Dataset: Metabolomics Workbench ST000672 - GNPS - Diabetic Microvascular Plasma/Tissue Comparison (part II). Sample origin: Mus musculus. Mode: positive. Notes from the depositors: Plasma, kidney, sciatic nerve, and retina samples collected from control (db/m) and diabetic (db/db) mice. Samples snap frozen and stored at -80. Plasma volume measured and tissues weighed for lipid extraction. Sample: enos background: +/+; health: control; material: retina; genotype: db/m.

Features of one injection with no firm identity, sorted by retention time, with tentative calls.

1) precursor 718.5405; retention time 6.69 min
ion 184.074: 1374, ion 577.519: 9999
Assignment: Ion formula probably C39H77NO8P+. Likely class: Glycerophospholipids.
Fragment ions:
184.074: C5H15NO4P+
577.519: C37H69O4+ (loss of C2H8NO4P)

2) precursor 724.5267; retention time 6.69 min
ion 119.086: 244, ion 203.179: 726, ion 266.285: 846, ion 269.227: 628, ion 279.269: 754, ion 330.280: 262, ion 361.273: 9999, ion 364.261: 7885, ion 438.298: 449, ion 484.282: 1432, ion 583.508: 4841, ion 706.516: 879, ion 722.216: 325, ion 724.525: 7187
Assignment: A weak lead: PE O-36:5, C41H74NO7P, [M+H]+.
Fragment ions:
203.179: C15H23+
266.285: C18H36N+
269.227: C20H29+
279.269: C19H35O+
361.273: C23H37O3+
364.261: C18H39NO4P+
438.298: C21H45NO6P+
484.282: C25H43NO6P+
583.508: C39H67O3+ (loss of C2H8NO4P)
706.516: C41H73NO6P+ (loss of H2O)
724.525: precursor

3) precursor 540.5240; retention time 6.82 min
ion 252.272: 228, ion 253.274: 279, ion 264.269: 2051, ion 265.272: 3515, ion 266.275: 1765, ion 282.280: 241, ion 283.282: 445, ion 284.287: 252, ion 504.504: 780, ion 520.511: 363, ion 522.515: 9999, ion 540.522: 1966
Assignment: Ion formula probably C34H68NO3+. The selected precursor is its M+2 isotope peak.

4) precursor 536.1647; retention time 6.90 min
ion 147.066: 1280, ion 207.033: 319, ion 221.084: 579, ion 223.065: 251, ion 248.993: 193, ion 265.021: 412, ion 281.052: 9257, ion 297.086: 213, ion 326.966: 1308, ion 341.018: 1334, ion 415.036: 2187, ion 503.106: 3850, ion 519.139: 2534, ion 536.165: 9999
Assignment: Reads as siloxane background ion.

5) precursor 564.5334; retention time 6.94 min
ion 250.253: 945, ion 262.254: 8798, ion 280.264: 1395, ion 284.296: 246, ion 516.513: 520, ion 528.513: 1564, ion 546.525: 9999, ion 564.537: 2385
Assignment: A weak lead: Cer 36:2;O2, C36H69NO3, [M+H]+.
Fragment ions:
250.253: C17H32N+
262.254: C18H32N+
280.264: C18H34NO+
516.513: C35H66NO+ (loss of CH4O2)
528.513: C36H66NO+ (loss of 2 H2O)
546.525: C36H68NO2+ (loss of H2O)
564.537: precursor

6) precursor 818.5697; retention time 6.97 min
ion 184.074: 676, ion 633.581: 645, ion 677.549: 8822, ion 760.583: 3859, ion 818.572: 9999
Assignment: Composition C47H81NO8P+; not identified further.

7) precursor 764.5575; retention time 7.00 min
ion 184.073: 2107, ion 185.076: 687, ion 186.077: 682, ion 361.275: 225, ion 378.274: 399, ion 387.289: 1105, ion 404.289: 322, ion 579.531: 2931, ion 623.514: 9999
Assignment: Ion C44H79NO7P+, likely [M+H]+ of C44H78NO7P; structure open. Likely class: Glycerophospholipids. This scan alone may not settle the call.
Fragment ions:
184.073: C5H15NO4P+
387.289: C25H39O3+
623.514: C38H72O4P+ (loss of C6H7NO3)

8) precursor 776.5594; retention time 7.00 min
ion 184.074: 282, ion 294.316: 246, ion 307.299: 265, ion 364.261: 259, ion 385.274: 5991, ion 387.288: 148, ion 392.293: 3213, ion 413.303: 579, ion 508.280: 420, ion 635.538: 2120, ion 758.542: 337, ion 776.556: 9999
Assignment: A weak lead: PE O-40:7, C45H78NO7P, [M+H]+.
Fragment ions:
184.074: C5H15NO4P+
294.316: C20H40N+
307.299: C21H39O+
364.261: C18H39NO4P+
508.280: C27H43NO6P+
776.556: precursor

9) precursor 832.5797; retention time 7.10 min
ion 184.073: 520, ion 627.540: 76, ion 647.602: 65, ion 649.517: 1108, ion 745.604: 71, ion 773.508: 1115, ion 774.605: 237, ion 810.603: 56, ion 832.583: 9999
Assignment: Ion C46H84NNaO8P+, likely [M+Na]+ of C46H84NO8P; structure open. Likely class: Glycerophospholipids.
Fragment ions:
773.508: C43H75NaO8P+ (loss of C3H9N)
832.583: precursor

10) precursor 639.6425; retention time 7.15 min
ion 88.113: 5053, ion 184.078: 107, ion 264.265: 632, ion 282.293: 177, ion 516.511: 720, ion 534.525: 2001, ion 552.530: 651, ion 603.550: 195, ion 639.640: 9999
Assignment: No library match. Tentative formulas, best first: C40H83N2O3+ 0.10. Small ions: 88.113 C5H14N+.

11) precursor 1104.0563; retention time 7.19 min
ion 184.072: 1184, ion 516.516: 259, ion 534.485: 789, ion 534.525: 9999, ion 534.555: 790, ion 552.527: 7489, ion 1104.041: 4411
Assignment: Ion formula probably C70H139N2O6+. This scan alone may not settle the call. Much of the strong signal is not assigned to this ion.

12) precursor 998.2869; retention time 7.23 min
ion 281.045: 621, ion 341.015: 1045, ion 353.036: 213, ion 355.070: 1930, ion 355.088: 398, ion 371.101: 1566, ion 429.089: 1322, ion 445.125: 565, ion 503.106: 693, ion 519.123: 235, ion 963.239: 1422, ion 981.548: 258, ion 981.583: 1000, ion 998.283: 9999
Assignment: Reads as siloxane background ion.

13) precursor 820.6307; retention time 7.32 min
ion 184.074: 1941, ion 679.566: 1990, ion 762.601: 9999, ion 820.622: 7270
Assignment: A weak lead: HexCer 40:2;O3, C46H87NO9, [M+Na]+. Another ion of the same compound would help confirm this.

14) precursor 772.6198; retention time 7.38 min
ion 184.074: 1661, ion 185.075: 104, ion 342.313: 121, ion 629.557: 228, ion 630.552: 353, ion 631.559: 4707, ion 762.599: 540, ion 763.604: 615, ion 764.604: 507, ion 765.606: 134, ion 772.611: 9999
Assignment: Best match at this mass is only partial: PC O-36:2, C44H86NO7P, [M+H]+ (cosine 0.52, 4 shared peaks). No formula scored well.

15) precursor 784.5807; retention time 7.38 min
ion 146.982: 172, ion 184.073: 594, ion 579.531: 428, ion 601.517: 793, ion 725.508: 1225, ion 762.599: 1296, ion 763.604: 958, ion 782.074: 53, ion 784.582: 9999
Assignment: Composition C42H84NNaO8P+; not identified further. Likely class: Glycerophospholipids.
Fragment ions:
146.982: C2H5NaO4P+
725.508: C39H75NaO8P+ (loss of C3H9N)
784.582: precursor

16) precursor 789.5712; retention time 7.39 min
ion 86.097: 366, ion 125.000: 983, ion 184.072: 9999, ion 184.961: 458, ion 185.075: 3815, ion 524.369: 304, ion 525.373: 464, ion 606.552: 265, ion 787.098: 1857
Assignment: Ion formula probably C42H82N2O9P+.
Fragment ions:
125.000: C2H6O4P+
184.072: C5H15NO4P+

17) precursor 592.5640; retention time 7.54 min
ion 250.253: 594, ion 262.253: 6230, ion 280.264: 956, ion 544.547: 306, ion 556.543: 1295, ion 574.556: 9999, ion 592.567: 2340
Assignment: A weak lead: Cer 38:2;O2, C38H73NO3, [M+H]+.
Fragment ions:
250.253: C17H32N+
262.253: C18H32N+
280.264: C18H34NO+
556.543: C38H70NO+ (loss of 2 H2O)
574.556: C38H72NO2+ (loss of H2O)
592.567: precursor

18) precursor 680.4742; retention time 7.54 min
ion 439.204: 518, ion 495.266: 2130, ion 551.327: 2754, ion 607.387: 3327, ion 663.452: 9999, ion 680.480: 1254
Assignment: [M+NH4]+ of C42H63O4P; probably Tris(2,4-di-tert-butylphenyl)phosphate, CC(C)(C)c1ccc(OP(=O)(Oc2ccc(C(C)(C)C)cc2C(C)(C)C)Oc2ccc(C(C)(C)C)cc2C(C)(C)C)c(C(C)(C)C)c1 or a near isomer.
Fragment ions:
439.204: C26H32O4P+
495.266: C30H40O4P+ (loss of C12H27N)
551.327: C34H48O4P+ (loss of C8H19N)
607.387: C38H56O4P+ (loss of C4H11N)
663.452: C42H64O4P+ (loss of NH3)
680.480: precursor
Ranked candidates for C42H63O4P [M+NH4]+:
0.37 Tris(2,4-di-tert-butylphenyl)phosphate, CC(C)(C)c1ccc(OP(=O)(Oc2ccc(C(C)(C)C)cc2C(C)(C)C)Oc2ccc(C(C)(C)C)cc2C(C)(C)C)c(C(C)(C)C)c1
0.04 tris(3,5-ditert-butylphenyl) phosphate, CC(C)(C)c1cc(OP(=O)(Oc2cc(C(C)(C)C)cc(C(C)(C)C)c2)Oc2cc(C(C)(C)C)cc(C(C)(C)C)c2)cc(C(C)(C)C)c1
0.59 not listed

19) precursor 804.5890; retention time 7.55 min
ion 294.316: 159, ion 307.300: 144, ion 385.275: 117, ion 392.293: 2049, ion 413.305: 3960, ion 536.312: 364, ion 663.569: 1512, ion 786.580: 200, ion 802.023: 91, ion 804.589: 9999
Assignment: A weak lead: PE O-42:7, C47H82NO7P, [M+H]+.
Fragment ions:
294.316: C20H40N+
536.312: C29H47NO6P+
786.580: C47H81NO6P+ (loss of H2O)
804.589: precursor

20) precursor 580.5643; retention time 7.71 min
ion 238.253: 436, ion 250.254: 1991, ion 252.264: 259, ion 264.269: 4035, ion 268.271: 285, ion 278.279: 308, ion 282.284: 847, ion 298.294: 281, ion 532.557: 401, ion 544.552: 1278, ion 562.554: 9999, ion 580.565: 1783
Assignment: A weak lead: Cer 37:1;O2, C37H73NO3, [M+H]+.
Fragment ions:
238.253: C16H32N+
250.254: C17H32N+
264.269: C18H34N+
562.554: C37H72NO2+ (loss of H2O)
580.565: precursor

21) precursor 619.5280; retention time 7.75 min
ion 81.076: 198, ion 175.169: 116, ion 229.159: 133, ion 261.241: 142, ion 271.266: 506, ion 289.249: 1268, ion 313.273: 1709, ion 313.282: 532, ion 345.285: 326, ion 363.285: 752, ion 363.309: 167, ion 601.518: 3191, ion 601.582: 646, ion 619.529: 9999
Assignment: Ion formula probably C39H71O5+.
Fragment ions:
229.159: C16H21O+
261.241: C15H33O3+
313.273: C19H37O3+
363.309: C20H43O5+
601.518: C39H69O4+ (loss of H2O)
619.529: precursor

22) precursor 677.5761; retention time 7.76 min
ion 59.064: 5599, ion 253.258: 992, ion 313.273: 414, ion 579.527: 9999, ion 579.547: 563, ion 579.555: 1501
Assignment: Ion formula probably C41H77N2O5+. Another ion of the same compound would help confirm this.
Fragment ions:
313.273: C19H37O3+
579.527: C39H67N2O+ (loss of C2H10O4)
579.547: C36H71N2O3+ (loss of C5H6O2)

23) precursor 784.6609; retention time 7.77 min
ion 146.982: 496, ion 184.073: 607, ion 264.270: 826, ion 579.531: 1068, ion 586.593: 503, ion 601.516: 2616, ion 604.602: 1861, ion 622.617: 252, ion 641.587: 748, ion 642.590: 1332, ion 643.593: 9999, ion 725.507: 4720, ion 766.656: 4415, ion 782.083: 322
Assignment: Composition C46H90NO8+; not identified further. This scan alone may not settle the call.

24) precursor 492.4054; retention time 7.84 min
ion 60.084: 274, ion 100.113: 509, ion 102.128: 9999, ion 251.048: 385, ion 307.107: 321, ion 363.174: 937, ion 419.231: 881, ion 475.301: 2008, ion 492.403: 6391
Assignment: Ion formula probably C30H54NO4+. The call may need more than this one scan.

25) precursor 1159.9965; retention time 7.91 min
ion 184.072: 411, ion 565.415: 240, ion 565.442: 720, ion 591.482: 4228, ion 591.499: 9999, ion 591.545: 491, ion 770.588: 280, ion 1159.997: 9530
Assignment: Composition C70H136NaO10+; not identified further. Another ion of the same compound would help confirm this.

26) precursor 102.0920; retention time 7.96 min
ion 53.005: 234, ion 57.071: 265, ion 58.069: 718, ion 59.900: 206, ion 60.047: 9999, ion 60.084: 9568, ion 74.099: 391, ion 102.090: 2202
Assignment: Ion formula probably C5H12NO+.

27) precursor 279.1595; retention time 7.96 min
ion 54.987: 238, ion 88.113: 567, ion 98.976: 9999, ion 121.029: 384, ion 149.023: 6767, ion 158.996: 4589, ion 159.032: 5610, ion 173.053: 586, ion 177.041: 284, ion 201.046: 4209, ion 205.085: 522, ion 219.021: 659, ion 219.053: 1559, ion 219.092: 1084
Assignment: Probably not a sample metabolite as such: calcium adduct ion, CaC10H27N2O4+.

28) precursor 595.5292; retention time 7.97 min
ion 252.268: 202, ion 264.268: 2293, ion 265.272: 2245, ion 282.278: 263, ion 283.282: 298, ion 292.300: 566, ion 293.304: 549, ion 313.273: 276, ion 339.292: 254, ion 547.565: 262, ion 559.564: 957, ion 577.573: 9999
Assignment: Ion formula probably C37H71O5+. Much of the strong signal is not assigned to this ion.

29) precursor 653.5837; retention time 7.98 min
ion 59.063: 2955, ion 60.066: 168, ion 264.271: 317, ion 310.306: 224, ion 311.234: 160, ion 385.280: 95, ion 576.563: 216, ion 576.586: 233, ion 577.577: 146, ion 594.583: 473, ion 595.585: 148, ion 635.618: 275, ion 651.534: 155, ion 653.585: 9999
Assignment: Composition C42H78NaO3+; not identified further. Another ion of the same compound would help confirm this.
